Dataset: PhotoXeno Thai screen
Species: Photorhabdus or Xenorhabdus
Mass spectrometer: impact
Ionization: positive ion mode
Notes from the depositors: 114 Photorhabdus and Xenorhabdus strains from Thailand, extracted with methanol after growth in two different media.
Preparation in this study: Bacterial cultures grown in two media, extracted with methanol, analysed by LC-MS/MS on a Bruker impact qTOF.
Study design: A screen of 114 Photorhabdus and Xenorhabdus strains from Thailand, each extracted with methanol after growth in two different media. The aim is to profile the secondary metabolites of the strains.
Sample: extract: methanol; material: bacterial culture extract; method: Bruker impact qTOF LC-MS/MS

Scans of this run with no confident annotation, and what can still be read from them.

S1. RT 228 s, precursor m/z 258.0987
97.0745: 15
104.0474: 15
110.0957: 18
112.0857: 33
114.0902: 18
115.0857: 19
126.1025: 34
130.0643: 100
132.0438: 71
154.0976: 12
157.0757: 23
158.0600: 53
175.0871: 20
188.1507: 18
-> Formula candidates: C11H17ClN3O2+, score 0.13. By mass alone: 115.0857 C5H11N2O+.

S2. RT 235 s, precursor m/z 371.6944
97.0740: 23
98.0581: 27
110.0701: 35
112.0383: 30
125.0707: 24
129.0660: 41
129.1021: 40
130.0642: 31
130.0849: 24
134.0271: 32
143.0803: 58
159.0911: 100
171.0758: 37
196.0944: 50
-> No annotation.

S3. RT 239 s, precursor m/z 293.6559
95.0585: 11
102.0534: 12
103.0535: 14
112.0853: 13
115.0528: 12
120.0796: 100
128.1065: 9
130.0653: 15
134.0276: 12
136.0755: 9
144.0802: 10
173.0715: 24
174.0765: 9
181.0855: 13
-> Unknown.
